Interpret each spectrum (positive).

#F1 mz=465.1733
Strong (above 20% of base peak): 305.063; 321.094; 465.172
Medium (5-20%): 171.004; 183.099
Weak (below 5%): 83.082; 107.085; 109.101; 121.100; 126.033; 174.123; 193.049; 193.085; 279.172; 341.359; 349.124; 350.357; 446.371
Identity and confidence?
Tentative composition C21H30NaO10+. This ion alone may not settle the call. Confidence 0.70. tR 15.8 min.
Assigned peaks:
  183.099 C8H16NaO3+
  305.063 C13H14NaO7+ (loss of C8H16O3)
  321.094 C14H18NaO7+ (loss of C7H12O3)
  465.172 C21H30NaO10+ precursor

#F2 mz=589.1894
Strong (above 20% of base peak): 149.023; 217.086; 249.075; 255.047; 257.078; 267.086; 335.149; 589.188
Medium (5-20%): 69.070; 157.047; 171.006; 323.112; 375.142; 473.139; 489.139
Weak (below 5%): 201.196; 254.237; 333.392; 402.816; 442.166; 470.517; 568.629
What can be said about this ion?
Likely formula C27H34O13 ([M+Na]+, ion C27H34NaO13+). Confidence 0.95. tR 17.1 min.
Assigned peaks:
  69.070 C5H9+
  149.023 C8H5O3+
  157.047 C5H10NaO4+
  217.086 C13H13O3+
  249.075 C13H13O5+
  255.047 C9H12NaO7+
  257.078 C13H14NaO4+
  267.086 C13H15O6+
  323.112 C16H19O7+
  375.142 C18H24NaO7+
  489.139 C24H25O11+ (loss of C3H9NaO2)
  589.188 C27H34NaO13+ precursor

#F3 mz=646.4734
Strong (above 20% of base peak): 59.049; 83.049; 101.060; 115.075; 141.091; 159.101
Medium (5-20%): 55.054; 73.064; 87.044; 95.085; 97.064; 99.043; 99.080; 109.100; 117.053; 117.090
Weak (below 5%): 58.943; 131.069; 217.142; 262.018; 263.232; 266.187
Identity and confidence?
Tentative composition C31H68NO12+. Confidence 0.65. tR 17.3 min.
Assigned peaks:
  55.054 C4H7+
  59.049 C3H7O+
  73.064 C4H9O+
  83.049 C5H7O+
  87.044 C4H7O2+
  95.085 C7H11+
  97.064 C6H9O+
  99.043 C5H7O2+
  99.080 C6H11O+
  101.060 C5H9O2+
  109.100 C8H13+
  115.075 C6H11O2+
  117.053 C5H9O3+
  117.090 C6H13O2+
  131.069 C6H11O3+
  141.091 C8H13O2+
  159.101 C8H15O3+
  217.142 C11H21O4+

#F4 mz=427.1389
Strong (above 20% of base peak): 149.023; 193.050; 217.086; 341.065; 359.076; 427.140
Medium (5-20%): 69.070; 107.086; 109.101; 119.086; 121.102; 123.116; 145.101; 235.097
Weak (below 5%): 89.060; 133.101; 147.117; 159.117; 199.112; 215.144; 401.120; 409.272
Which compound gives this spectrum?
Likely formula C23H22O8 ([M+H]+, ion C23H23O8+). Confidence 0.78. tR 17.5 min.
Assigned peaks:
  69.070 C5H9+
  89.060 C4H9O2+
  107.086 C8H11+
  109.101 C8H13+
  119.086 C9H11+
  121.102 C9H13+
  123.116 C9H15+
  133.101 C10H13+
  145.101 C11H13+
  147.117 C11H15+
  149.023 C8H5O3+
  159.117 C12H15+
  193.050 C10H9O4+
  199.112 C14H15O+
  217.086 C13H13O3+
  235.097 C13H15O4+ (loss of C10H8O4)
  341.065 C18H13O7+ (loss of C5H10O)
  359.076 C18H15O8+ (loss of C5H8)
  427.140 C23H23O8+ precursor

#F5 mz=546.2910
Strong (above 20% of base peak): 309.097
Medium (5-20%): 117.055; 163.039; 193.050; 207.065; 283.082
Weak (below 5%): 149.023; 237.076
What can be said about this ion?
Tentative composition C26H44NO11+. Much of the strong signal is not assigned to this ion. tR 18.9 min.

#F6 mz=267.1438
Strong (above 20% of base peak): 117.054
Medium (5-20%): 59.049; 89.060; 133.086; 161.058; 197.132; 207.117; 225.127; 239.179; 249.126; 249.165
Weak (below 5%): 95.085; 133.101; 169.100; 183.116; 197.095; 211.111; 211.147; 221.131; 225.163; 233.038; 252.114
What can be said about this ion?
Likely formula C11H22O7 ([M+H]+, ion C11H23O7+). Confidence 0.84. tR 20.2 min.
Assigned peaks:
  59.049 C3H7O+
  89.060 C4H9O2+ (loss of C7H14O5)
  117.054 C5H9O3+ (loss of C6H14O4)
  133.086 C6H13O3+ (loss of C5H10O4)

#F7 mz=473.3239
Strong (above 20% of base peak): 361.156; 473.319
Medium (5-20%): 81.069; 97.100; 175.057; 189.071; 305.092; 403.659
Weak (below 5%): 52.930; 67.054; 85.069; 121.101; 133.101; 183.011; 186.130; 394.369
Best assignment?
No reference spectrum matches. No formula scored well. Fragments with one fitting formula: 133.101 C10H13+, 121.101 C9H13+, 67.054 C5H7+. tR 21.9 min.

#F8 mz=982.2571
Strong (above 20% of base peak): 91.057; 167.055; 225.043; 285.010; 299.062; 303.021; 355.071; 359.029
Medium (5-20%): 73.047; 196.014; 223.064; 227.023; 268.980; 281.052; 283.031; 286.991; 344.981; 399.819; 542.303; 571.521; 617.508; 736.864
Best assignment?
Reads as siloxane background ion. Confidence 0.95. tR 23.0 min.

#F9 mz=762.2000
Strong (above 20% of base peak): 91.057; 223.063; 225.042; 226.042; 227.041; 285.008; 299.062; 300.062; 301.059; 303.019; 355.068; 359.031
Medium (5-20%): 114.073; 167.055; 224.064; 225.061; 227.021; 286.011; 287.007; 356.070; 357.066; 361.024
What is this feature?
Reads as siloxane background ion. Confidence 0.95. tR 24.5 min.

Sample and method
Source given for the study: environmental samples
Mass spectrometer: Q Exactive
Preparation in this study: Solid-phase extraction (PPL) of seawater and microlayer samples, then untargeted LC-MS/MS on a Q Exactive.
Material: dissolved organic matter
Setting: seaspray mesocosm
Extract: solid-phase extraction (PPL)
Dataset: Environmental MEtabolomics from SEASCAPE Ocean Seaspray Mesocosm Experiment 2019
